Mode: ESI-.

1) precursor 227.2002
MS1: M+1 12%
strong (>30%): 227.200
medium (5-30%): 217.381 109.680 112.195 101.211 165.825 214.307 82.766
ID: Tentative composition C14H27O2-. A better scan would help confirm this. Eluted at 1285 s. Energy setting: 35.

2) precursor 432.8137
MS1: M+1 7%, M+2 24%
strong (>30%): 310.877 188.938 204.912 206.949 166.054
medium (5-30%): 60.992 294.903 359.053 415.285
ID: Reads as inorganic or metal-containing ion. (p = 0.80). Eluted at 1264 s. Energy setting: 35.

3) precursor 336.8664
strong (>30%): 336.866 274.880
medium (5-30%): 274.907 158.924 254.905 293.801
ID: Reads as inorganic or metal-containing ion. (p = 0.65). Eluted at 1358 s. Energy setting: 35.

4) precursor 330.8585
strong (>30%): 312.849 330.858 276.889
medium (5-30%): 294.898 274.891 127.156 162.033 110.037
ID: Reads as inorganic or metal-containing ion. (p = 0.80). Eluted at 1286 s. Energy setting: 35.

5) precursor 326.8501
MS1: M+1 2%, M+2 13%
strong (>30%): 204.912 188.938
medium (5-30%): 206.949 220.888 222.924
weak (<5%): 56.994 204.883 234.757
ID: Reads as inorganic or metal-containing ion. (p = 0.80). Eluted at 1268 s. Energy setting: 35.

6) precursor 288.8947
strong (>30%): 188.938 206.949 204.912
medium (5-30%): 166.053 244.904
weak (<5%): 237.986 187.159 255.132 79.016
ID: Reads as inorganic or metal-containing ion. (p = 0.80). Eluted at 1261 s. Energy setting: 35.

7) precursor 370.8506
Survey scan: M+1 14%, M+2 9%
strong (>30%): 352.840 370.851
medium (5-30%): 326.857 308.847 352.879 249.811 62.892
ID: Reads as inorganic or metal-containing ion. (p = 0.80). Eluted at 1282 s. Energy setting: 35.

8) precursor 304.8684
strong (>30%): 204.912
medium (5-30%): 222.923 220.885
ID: Reads as inorganic or metal-containing ion. (p = 0.80). Eluted at 1246 s. Energy setting: 35.

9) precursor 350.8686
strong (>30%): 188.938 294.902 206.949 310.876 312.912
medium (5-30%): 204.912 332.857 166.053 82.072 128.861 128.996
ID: Reads as inorganic or metal-containing ion. (p = 0.80). Eluted at 1261 s. Energy setting: 35.

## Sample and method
Species: Mus musculus
MS platform: Thermo Q Exactive Orbitrap
Preparation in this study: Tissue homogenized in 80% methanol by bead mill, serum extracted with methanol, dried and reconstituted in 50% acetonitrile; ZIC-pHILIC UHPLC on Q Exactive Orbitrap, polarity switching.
Run details: health: diabetic pregnancy (hyperglycemic); material: maternal serum; genotype: Akita diabetic dam; time: embryonic day 15; treatment: 13C-glucose infusion of dam for 3 hours
Project: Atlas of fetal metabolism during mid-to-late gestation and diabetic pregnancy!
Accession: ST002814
